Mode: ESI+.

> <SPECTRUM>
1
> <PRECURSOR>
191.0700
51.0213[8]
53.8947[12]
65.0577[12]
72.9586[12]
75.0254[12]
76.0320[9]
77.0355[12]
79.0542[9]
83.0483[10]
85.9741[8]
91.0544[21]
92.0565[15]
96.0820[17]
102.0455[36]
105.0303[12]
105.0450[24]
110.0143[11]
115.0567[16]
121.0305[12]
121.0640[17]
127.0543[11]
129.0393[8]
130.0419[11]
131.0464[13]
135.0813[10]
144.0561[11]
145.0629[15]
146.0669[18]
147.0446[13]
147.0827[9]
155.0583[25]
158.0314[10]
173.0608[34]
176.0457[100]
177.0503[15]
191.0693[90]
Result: Composition C11H11O3+; not identified further. This scan alone may not settle the call. Elutes at 4.3 min.

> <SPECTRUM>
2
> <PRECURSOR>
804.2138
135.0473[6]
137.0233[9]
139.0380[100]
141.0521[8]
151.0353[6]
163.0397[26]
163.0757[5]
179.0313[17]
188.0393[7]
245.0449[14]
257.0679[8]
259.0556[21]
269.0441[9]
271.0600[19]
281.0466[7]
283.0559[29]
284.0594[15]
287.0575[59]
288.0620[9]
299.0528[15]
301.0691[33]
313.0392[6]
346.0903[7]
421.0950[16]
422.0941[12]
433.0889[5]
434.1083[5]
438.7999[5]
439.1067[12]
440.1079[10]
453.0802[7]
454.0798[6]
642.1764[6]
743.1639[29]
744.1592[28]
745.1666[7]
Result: Best ion formula, uncertain: C33H42NO22+. Elutes at 4.4 min.
Peaks:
- 744.1592: C30H34NO21+ (loss of C3H8O)
- 743.1639: C31H35O21+ (loss of C2H7NO)
- 439.1067: C16H23O14+
- 434.1083: C20H20NO10+
- 421.0950: C26H15NO5+•
- 346.0903: C17H16NO7+
- 313.0392: C9H13O12+
- 301.0691: C16H13O6+
- 271.0600: C15H11O5+
- 269.0441: C15H9O5+
- 245.0449: C13H9O5+
- 188.0393: C3H10NO8+
- 163.0757: C10H11O2+
- 163.0397: C9H7O3+
- 139.0380: C7H7O3+
- 137.0233: C7H5O3+

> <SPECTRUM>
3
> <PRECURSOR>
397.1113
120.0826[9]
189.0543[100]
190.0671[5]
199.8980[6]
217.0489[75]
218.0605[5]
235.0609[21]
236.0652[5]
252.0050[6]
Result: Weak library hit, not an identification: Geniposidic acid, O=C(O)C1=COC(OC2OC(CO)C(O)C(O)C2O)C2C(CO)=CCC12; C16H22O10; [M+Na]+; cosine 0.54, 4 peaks. No confident formula. Precursor loses C6H10O5 to 235.0609, C6H12O6 to 217.0489. Elutes at 4.5 min.

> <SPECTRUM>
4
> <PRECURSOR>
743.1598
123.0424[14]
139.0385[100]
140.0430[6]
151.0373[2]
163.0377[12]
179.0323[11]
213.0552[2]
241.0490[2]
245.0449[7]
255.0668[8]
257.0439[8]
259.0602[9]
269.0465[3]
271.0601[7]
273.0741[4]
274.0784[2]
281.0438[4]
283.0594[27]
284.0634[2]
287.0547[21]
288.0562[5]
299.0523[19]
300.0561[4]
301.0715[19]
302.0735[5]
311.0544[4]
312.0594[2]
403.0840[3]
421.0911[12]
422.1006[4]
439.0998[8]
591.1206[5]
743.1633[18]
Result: Best ion formula, uncertain: C35H35O16S+. This scan alone may not settle the call. Elutes at 4.3 min.
Peaks:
- 743.1633: C35H35O16S+ precursor
- 421.0911: C23H17O8+
- 311.0544: C17H11O6+
- 301.0715: C16H13O6+
- 299.0523: C20H11OS+
- 287.0547: C15H11O6+
- 283.0594: C16H11O5+
- 271.0601: C15H11O5+
- 259.0602: C14H11O5+
- 257.0439: C14H9O5+
- 245.0449: C13H9O5+
- 139.0385: C7H7O3+

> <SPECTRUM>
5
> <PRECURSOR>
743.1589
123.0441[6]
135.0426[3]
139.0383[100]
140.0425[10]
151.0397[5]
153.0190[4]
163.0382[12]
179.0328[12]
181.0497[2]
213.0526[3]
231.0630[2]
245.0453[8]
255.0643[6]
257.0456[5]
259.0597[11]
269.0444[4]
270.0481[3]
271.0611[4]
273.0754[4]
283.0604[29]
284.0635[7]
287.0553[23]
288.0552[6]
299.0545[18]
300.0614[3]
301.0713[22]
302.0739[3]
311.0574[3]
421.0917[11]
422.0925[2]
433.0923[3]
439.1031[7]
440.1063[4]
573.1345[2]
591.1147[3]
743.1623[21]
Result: Best ion formula, uncertain: C35H35O16S+. This scan alone may not settle the call. Elutes at 4.3 min.
Peaks:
- 743.1623: C35H35O16S+ precursor
- 421.0917: C23H17O8+
- 301.0713: C16H13O6+
- 299.0545: C16H11O6+
- 287.0553: C15H11O6+
- 283.0604: C16H11O5+
- 259.0597: C14H11O5+
- 255.0643: C15H11O4+
- 245.0453: C13H9O5+
- 179.0328: C9H7O4+
- 163.0382: C9H7O3+
- 151.0397: C8H7O3+
- 139.0383: C7H7O3+
- 123.0441: C7H7O2+

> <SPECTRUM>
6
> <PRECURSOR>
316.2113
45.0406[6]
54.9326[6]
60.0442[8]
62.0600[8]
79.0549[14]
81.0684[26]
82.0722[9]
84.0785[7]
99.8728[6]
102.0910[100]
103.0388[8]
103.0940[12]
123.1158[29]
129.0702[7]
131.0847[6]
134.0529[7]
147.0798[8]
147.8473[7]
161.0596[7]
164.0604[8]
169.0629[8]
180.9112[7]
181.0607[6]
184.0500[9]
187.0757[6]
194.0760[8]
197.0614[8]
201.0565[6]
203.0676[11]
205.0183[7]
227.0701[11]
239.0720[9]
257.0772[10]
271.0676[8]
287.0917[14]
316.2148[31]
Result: Best ion formula, uncertain: C16H30NO5+. Elutes at 4.4 min.
Peaks:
- 316.2148: C16H30NO5+ precursor
- 161.0596: C10H9O2+
- 147.0798: C10H11O+
- 131.0847: C10H11+
- 129.0702: C10H9+
- 123.1158: C9H15+
- 103.0388: C4H7O3+
- 102.0910: C5H12NO+
- 79.0549: C6H7+
- 62.0600: C2H8NO+
- 60.0442: C2H6NO+

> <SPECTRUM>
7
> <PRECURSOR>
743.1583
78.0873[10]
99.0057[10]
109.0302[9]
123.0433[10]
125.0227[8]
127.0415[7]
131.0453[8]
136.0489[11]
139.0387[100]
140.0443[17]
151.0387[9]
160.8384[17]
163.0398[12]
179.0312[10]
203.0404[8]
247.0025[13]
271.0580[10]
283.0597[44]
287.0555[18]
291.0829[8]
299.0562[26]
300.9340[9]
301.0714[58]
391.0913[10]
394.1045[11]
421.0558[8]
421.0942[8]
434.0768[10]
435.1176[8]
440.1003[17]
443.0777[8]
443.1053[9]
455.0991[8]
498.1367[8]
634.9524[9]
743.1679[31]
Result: Best ion formula, uncertain: C35H35O16S+. This scan alone may not settle the call. Elutes at 4.5 min.
Peaks:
- 743.1679: C35H35O16S+ precursor
- 455.0991: C20H23O10S+
- 421.0942: C20H21O8S+
- 421.0558: C22H13O9+
- 394.1045: C22H18O7+•
- 391.0913: C12H23O12S+
- 301.0714: C16H13O6+
- 300.9340: C2H5O15S+
- 291.0829: C19H15OS+
- 287.0555: C15H11O6+
- 283.0597: C16H11O5+
- 271.0580: C19H11S+
- 203.0404: C4H11O9+
- 151.0387: C8H7O3+
- 139.0387: C7H7O3+
- 125.0227: C6H5O3+
- 123.0433: C7H7O2+

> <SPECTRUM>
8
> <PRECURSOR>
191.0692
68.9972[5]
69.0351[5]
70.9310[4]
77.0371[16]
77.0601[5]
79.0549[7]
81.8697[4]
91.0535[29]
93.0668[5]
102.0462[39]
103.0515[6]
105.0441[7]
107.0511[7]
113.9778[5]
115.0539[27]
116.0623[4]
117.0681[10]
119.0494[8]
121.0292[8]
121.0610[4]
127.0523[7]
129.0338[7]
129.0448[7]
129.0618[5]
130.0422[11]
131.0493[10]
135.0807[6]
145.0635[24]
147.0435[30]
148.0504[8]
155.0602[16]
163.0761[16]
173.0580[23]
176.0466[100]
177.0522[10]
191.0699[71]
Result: Composition C11H11O3+; not identified further. This scan alone may not settle the call. Elutes at 4.4 min.
Peaks:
- 191.0699: C11H11O3+ precursor
- 176.0466: C10H8O3+•
- 163.0761: C10H11O2+ (loss of CO)
- 147.0435: C9H7O2+ (loss of C2H4O)
- 135.0807: C9H11O+ (loss of C2O2)
- 131.0493: C9H7O+ (loss of C2H4O2)
- 129.0338: C9H5O+ (loss of C2H6O2)
- 121.0292: C7H5O2+ (loss of C4H6O)
- 119.0494: C8H7O+ (loss of C3H4O2)
- 115.0539: C9H7+ (loss of C2H4O3)
- 102.0462: C8H6+•
- 91.0535: C7H7+
- 79.0549: C6H7+
- 68.9972: C3HO2+

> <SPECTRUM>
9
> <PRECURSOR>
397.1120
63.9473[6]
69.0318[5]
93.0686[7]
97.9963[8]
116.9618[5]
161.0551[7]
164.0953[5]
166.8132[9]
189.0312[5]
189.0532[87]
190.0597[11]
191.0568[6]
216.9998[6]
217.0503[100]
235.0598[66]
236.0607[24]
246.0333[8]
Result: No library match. No confident formula. Precursor loses C6H10O5 to 235.0598, C6H12O6 to 217.0503. Elutes at 4.5 min.

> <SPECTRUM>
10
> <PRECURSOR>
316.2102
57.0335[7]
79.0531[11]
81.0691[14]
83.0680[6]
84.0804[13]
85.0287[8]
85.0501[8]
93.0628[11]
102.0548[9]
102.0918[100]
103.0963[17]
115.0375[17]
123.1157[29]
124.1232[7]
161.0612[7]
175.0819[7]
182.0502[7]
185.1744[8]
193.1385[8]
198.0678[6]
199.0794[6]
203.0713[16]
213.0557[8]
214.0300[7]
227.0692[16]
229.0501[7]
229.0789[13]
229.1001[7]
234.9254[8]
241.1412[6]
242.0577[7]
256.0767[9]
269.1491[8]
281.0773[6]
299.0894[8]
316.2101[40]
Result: Best ion formula, uncertain: C16H30NO5+. Elutes at 4.4 min.
Peaks:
- 316.2101: C16H30NO5+ precursor
- 123.1157: C9H15+
- 102.0918: C5H12NO+
- 102.0548: C4H8NO2+
- 85.0287: C4H5O2+
- 84.0804: C5H10N+
- 81.0691: C6H9+
- 57.0335: C3H5O+

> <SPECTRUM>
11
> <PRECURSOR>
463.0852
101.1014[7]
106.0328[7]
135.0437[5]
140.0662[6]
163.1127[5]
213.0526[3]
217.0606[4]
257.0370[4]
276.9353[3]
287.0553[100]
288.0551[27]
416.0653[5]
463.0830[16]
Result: Tentatively Scutellarein-7-glucuronide, O=C(O)C1OC(Oc2cc3oc(-c4ccc(O)cc4)cc(=O)c3c(O)c2O)C(O)C(O)C1O or a related isomer (C21H18O12, [M+H]+). This scan alone may not settle the call. Elutes at 4.4 min.
Candidates, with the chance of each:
- Scutellarein-7-glucuronide, O=C(O)C1OC(Oc2cc3oc(-c4ccc(O)cc4)cc(=O)c3c(O)c2O)C(O)C(O)C1O as [M+H]+ (0.26)
- O=C(O)C1OC(Oc2cc3c(O)cc(O)cc3[o+]c2-c2ccc(O)c(O)c2)C(O)C(O)C1O as [M]+ (0.12)
- O=C(O)C1OC(Oc2cc(O)c3cc(O)c(-c4ccc(O)c(O)c4)[o+]c3c2)C(O)C(O)C1O as [M]+ (0.07)
- O=C(O)C1OC(Oc2cc(-c3[o+]c4cc(O)cc(O)c4cc3O)ccc2O)C(O)C(O)C1O as [M]+ (0.05)
- Luteolin 3'-o-glucuronide, O=C(O)C1OC(Oc2cc(-c3cc(=O)c4c(O)cc(O)cc4o3)ccc2O)C(O)C(O)C1O as [M+H]+ (0.03)
- none of these (0.47)
Peaks:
- 463.0830: C21H19O12+ precursor
- 287.0553: C15H11O6+
- 135.0437: C8H7O2+

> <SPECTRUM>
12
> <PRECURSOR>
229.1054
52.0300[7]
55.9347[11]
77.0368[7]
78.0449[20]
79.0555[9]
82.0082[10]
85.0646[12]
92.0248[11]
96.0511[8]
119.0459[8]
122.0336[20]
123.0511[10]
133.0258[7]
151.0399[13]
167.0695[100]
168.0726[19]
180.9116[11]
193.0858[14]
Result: C11H17O5+; most likely C11H16O5 as [M+H]+. No structure assigned. Class: Phenols. This scan alone may not settle the call. Elutes at 4.3 min.
Candidates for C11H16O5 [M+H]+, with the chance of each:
- 3-(4-hydroxy-3,5-dimethoxyphenyl)propane-1,2-diol, COc1cc(CC(O)CO)cc(OC)c1O (0.44)
- none of these (0.56)
Peaks:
- 193.0858: C11H13O3+ (loss of 2 H2O)
- 167.0695: C9H11O3+ (loss of C2H6O2)
- 92.0248: C6H4O+•
- 85.0646: C5H9O+

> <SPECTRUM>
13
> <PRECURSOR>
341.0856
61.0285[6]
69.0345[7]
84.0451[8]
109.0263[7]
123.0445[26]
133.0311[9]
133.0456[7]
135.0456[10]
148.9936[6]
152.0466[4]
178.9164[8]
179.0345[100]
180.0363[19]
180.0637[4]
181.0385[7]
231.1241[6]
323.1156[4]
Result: [M+H]+ of C15H16O9; probably Esculin, O=c1ccc2cc(OC3OC(CO)C(O)C(O)C3O)c(O)cc2o1 or a near isomer. Class: Coumarins and derivatives. This scan alone may not settle the call. Elutes at 4.3 min.
Candidates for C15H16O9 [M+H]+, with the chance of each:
- Esculin, O=c1ccc2cc(OC3OC(CO)C(O)C(O)C3O)c(O)cc2o1 (0.73)
- Daphnin, O=c1ccc2ccc(OC3OC(CO)C(O)C(O)C3O)c(O)c2o1 (0.03)
- none of these (0.24)
Peaks:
- 179.0345: C9H7O4+
- 123.0445: C7H7O2+
- 61.0285: C2H5O2+

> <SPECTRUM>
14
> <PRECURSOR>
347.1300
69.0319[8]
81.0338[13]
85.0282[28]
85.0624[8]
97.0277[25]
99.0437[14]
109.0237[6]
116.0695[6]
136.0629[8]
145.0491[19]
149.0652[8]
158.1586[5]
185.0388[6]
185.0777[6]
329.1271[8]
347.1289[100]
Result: C13H24NaO9+; most likely C13H24O9 as [M+Na]+. No structure assigned. Elutes at 4.5 min.
Candidates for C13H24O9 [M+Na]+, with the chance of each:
- CC1OC(C)C(OC2OC(CO)C(O)C(O)C2O)C(O)C1O (0.05)
- CC1OC(CO)C(OC2OC(CO)C(O)C(O)C2O)CC1O (0.04)
- CCC1OC(OC2CC(O)C(O)C(CO)O2)C(O)C(O)C1O (0.03)
- none of these (0.88)
Peaks:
- 347.1289: C13H24NaO9+ precursor
- 185.0777: C7H14NaO4+
- 145.0491: C6H9O4+
- 99.0437: C5H7O2+
- 97.0277: C5H5O2+
- 85.0282: C4H5O2+
- 81.0338: C5H5O+
- 69.0319: C2H6NaO+

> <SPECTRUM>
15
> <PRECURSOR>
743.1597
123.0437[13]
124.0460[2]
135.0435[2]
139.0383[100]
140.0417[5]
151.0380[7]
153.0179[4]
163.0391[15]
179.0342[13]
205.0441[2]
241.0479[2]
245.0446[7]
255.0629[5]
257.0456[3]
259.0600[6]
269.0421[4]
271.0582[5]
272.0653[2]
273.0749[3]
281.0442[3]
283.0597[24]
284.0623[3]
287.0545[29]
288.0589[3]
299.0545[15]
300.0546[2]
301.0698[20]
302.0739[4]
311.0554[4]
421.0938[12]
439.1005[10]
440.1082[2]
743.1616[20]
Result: Best ion formula, uncertain: C35H35O16S+. This scan alone may not settle the call. Elutes at 4.3 min.
Peaks:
- 743.1616: C35H35O16S+ precursor
- 421.0938: C20H21O8S+
- 311.0554: C17H11O6+
- 301.0698: C16H13O6+
- 299.0545: C16H11O6+
- 287.0545: C15H11O6+
- 283.0597: C16H11O5+
- 271.0582: C19H11S+
- 259.0600: C14H11O5+
- 245.0446: C13H9O5+
- 179.0342: C9H7O4+
- 163.0391: C9H7O3+
- 151.0380: C8H7O3+
- 139.0383: C7H7O3+
- 123.0437: C7H7O2+

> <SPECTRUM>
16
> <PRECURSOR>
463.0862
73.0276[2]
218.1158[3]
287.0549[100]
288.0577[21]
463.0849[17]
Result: Tentatively Scutellarein-7-glucuronide, O=C(O)C1OC(Oc2cc3oc(-c4ccc(O)cc4)cc(=O)c3c(O)c2O)C(O)C(O)C1O or a related isomer (C21H18O12, [M+H]+). Class: Flavonoids. This scan alone may not settle the call. Elutes at 4.5 min.
Candidates, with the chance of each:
- Scutellarein-7-glucuronide, O=C(O)C1OC(Oc2cc3oc(-c4ccc(O)cc4)cc(=O)c3c(O)c2O)C(O)C(O)C1O as [M+H]+ (0.26)
- O=C(O)C1OC(Oc2cc3c(O)cc(O)cc3[o+]c2-c2ccc(O)c(O)c2)C(O)C(O)C1O as [M]+ (0.12)
- O=C(O)C1OC(Oc2cc(O)c3cc(O)c(-c4ccc(O)c(O)c4)[o+]c3c2)C(O)C(O)C1O as [M]+ (0.07)
- O=C(O)C1OC(Oc2cc(-c3[o+]c4cc(O)cc(O)c4cc3O)ccc2O)C(O)C(O)C1O as [M]+ (0.05)
- Luteolin 3'-o-glucuronide, O=C(O)C1OC(Oc2cc(-c3cc(=O)c4c(O)cc(O)cc4o3)ccc2O)C(O)C(O)C1O as [M+H]+ (0.03)
- none of these (0.47)
Peaks:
- 463.0849: C21H19O12+ precursor
- 287.0549: C15H11O6+

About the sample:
Organism or sample type: Nepenthes x ventrata
Instrument: Bruker Daltonics maXis series
Preparation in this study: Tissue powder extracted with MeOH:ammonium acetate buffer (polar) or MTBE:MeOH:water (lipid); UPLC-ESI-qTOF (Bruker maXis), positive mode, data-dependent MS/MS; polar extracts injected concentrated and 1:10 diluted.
Extract: polar (methanol buffer)
Treatment: untreated (no prey)
Material: leaf blade
Method: concentrated injection, positive mode
Time: 72 h
Data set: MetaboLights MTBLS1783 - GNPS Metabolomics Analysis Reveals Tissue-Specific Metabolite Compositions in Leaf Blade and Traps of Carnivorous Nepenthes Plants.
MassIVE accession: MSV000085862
